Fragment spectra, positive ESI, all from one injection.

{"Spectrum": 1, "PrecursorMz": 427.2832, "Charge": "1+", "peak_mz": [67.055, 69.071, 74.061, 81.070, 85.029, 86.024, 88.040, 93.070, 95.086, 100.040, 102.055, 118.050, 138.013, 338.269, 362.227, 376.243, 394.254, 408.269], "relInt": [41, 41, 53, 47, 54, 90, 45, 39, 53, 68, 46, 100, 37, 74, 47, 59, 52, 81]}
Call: By mass alone: 118.050 C4H8NO3+, 102.055 C4H8NO2+, 100.040 C4H6NO2+, 95.086 C7H11+, 93.070 C7H9+, 88.040 C3H6NO2+, 86.024 C3H4NO2+, 85.029 C4H5O2+, 81.070 C6H9+, 69.071 C5H9+, 67.055 C5H7+. No formula scored well. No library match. Elutes at 4.9 min.

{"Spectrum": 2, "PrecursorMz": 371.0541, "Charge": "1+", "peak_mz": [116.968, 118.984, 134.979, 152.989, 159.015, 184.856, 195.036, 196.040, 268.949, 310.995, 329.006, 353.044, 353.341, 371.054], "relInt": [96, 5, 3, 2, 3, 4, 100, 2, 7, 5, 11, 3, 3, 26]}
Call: Reads as metal adduct ion. Estimated probability 0.78. Elutes at 5.0 min.

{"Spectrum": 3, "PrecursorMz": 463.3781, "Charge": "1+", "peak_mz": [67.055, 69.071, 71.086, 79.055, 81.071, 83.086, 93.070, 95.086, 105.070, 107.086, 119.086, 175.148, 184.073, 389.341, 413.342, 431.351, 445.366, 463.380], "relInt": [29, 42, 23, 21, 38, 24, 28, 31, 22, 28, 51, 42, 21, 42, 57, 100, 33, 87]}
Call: C29H51O4+; most likely C29H50O4 as [M+H]+. No structure assigned. Estimated probability 0.71. Elutes at 5.0 min.
Peaks: m/z 463.380 precursor | m/z 413.342 C28H45O2+ | m/z 184.073 C9H12O4+• | m/z 175.148 C13H19+ | m/z 119.086 C9H11+ | m/z 107.086 C8H11+ | m/z 105.070 C8H9+ | m/z 95.086 C7H11+ | m/z 93.070 C7H9+ | m/z 83.086 C6H11+ | m/z 81.071 C6H9+ | m/z 79.055 C6H7+ | m/z 71.086 C5H11+ | m/z 69.071 C5H9+ | m/z 67.055 C5H7+

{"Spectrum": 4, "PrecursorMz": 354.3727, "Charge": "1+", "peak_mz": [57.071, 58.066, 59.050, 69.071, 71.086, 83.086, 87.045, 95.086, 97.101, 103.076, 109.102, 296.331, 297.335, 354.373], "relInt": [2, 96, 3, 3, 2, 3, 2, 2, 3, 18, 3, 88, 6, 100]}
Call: Best ion formula, uncertain: C23H48NO+. This scan alone may not settle the call. Elutes at 5.1 min.

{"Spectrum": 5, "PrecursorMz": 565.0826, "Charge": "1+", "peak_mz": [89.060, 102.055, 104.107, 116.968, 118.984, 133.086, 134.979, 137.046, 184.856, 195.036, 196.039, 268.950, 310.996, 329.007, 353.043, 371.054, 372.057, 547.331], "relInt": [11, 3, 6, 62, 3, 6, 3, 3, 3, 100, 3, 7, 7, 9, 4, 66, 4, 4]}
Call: By mass alone: 104.107 C5H14NO+, 89.060 C4H9O2+. No formula scored well. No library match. Elutes at 5.1 min.

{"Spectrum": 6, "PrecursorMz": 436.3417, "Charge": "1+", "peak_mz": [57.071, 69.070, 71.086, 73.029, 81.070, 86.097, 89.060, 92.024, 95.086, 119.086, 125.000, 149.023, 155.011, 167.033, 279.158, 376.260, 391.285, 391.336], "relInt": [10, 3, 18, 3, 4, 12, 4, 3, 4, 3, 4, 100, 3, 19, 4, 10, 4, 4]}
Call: C26H46NO4+; most likely C26H42O4 as [M+NH4]+. No structure assigned. Likely class: Benzene and substituted derivatives. Estimated probability 0.88. Elutes at 5.1 min.
Peaks: m/z 167.033 C8H7O4+ | m/z 149.023 C8H5O3+ | m/z 95.086 C7H11+ | m/z 81.070 C6H9+ | m/z 71.086 C5H11+ | m/z 57.071 C4H9+
Structure candidates for C26H42O4 [M+NH4]+, most likely first: Dinonyl phthalate, CCCCCCCCCOC(=O)c1ccccc1C(=O)OCCCCCCCCC: 11% | Octyl decyl phthalate, CCCCCCCCCCOC(=O)c1ccccc1C(=O)OCCCCCCCC: 5% | 1-O-heptyl 2-O-undecyl benzene-1,2-dicarboxylate, CCCCCCCCCCCOC(=O)c1ccccc1C(=O)OCCCCCCC: 4% | bis(2-ethylheptyl) benzene-1,2-dicarboxylate, CCCCCC(CC)COC(=O)c1ccccc1C(=O)OCC(CC)CCCCC: 3% | none of these: 77%

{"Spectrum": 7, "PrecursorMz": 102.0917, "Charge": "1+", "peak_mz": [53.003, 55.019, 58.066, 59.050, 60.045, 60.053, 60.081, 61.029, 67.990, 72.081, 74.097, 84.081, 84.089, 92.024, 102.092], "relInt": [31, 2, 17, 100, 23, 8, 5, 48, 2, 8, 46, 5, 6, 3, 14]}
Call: Best ion formula, uncertain: C5H12NO+. Estimated probability 0.90. Elutes at 5.1 min.
Peaks: m/z 102.092 precursor | m/z 84.081 C5H10N+ | m/z 74.097 C4H12N+ | m/z 72.081 C4H10N+ | m/z 60.081 C3H10N+ | m/z 60.045 C2H6NO+ | m/z 59.050 C3H7O+ | m/z 58.066 C3H8N+

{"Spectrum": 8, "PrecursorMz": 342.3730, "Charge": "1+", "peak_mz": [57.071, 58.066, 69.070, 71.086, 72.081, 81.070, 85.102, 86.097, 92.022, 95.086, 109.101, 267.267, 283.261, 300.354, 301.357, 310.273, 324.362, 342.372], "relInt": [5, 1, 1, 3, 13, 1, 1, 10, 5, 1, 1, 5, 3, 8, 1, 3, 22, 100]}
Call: C22H48NO+; most likely C22H47NO as [M+H]+. No structure assigned. Elutes at 5.1 min.

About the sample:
Organism: Homo sapiens
Mass spectrometer: Q-Exactive MS
Study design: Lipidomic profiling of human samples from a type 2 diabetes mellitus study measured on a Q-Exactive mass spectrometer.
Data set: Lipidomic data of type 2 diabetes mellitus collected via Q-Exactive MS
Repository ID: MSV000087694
